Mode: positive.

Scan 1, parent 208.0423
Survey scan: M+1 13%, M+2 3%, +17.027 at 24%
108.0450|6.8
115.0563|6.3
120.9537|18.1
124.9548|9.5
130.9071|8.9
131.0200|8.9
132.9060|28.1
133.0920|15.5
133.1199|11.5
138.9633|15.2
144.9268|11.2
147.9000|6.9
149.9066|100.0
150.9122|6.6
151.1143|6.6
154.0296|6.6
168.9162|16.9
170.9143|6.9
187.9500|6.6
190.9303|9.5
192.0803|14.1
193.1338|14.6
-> Low-mass fragments fit 108.0450 C6H6NO+. Elutes at 5.5 min. CE 15.

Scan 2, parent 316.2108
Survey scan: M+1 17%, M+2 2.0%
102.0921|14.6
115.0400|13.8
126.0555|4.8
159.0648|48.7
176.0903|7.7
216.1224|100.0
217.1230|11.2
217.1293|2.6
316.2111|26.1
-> Tentatively COC(=O)CCC(=O)OCCN1C(C)(C)CC(O)CC1(C)C or a related isomer (C16H29NO5, [M+H]+). Elutes at 5.5 min. CE 15.
Peaks: 102.0921 = C5H12NO+ | 115.0400 = C5H7O3+ | 126.0555 = C6H8NO2+ | 159.0648 = C7H11O4+ | 216.1224 = C10H18NO4+ | 316.2111 = precursor
Ranked candidates for C16H29NO5 [M+H]+: COC(=O)CCC(=O)OCCN1C(C)(C)CC(O)CC1(C)C, p=50% | C=C(CC(=O)OC)OOCCN1C(C)(C)CC(O)CC1(C)C, p=6% | COC(=O)CCC(=O)OCCN1C(C)(C)CCC(O)C1(C)C, p=3% | something else, p=41%

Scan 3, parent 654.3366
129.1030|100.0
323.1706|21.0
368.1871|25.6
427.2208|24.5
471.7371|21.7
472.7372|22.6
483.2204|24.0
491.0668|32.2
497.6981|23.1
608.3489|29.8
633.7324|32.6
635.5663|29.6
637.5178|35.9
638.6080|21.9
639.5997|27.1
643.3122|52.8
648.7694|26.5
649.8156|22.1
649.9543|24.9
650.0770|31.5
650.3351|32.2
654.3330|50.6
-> Low-mass fragments fit 129.1030 C6H13N2O+. The spectrum may be mixed. Elutes at 5.5 min. CE 15.

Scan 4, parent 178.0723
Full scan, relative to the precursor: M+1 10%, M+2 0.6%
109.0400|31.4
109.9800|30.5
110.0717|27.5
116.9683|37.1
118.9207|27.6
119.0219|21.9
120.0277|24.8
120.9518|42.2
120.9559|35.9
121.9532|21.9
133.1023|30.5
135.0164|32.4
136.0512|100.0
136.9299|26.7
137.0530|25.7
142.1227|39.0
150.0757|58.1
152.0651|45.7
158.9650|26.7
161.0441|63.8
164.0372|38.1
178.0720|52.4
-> Best ion formula, uncertain: C7H8N5O+. A better scan would help confirm this. Much of the strong signal is not assigned to this ion. Elutes at 5.5 min. CE 15.

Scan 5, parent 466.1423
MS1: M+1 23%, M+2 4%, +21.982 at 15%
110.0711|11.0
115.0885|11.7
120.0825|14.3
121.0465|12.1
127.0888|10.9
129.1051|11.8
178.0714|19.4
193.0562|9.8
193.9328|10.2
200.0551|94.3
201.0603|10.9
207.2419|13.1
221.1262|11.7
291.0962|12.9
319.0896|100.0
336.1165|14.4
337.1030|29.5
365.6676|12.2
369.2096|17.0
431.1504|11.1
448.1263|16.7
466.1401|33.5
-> Ion C19H21N7NaO6+, likely [M+Na]+ of C19H21N7O6; structure open. Elutes at 5.5 min. CE 15.
Peaks: 110.0711 = C5H8N3+ | 178.0714 = C6H12NO5+ | 193.0562 = C4H9N4O5+ | 319.0896 = C13H16N2NaO6+ | 337.1030 = C14H14N6NaO3+ | 466.1401 = precursor
Ranked candidates for C19H21N7O6 [M+Na]+: Dihydrofolic acid, Nc1nc(=O)c2c([nH]1)NCC(CNc1ccc(C(=O)NC(CCC(=O)O)C(=O)O)cc1)=N2, p=55% | NC1NC(=O)c2nc(CNc3ccc(C(=O)NC(CCC(=O)O)C(=O)O)cc3)cnc2N1, p=3% | something else, p=42%

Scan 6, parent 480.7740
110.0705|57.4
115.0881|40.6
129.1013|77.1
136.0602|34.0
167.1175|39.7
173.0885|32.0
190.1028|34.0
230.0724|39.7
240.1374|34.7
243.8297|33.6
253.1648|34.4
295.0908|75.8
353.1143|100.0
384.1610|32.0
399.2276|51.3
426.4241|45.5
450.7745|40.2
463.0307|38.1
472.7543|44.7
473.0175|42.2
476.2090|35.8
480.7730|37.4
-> Low-mass fragments fit 110.0705 C5H8N3+. Often a marker: 110.0705 (histidine immonium); isomers are possible. The spectrum may be mixed. Elutes at 5.6 min. CE 15.

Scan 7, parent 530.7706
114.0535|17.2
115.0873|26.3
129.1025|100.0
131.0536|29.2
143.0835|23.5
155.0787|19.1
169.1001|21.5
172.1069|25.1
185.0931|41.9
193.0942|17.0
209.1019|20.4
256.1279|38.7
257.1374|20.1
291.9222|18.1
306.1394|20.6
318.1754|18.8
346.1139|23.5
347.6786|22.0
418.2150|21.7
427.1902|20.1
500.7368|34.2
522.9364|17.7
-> Low-mass fragments fit 129.1025 C6H13N2O+, 115.0873 C5H11N2O+. The spectrum may be mixed. Elutes at 5.6 min. CE 15.

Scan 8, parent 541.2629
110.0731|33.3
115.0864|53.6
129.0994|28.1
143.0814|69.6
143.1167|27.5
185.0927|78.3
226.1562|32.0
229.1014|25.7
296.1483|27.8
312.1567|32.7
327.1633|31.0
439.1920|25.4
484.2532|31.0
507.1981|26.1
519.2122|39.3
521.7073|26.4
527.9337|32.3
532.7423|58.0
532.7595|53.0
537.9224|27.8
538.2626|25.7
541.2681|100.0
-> Low-mass fragments fit 143.0814 C6H11N2O2+, 115.0864 C5H11N2O+. The spectrum may be mixed. Elutes at 5.6 min. CE 15.

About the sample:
Acquired on: Waters SYNAPT G2-S
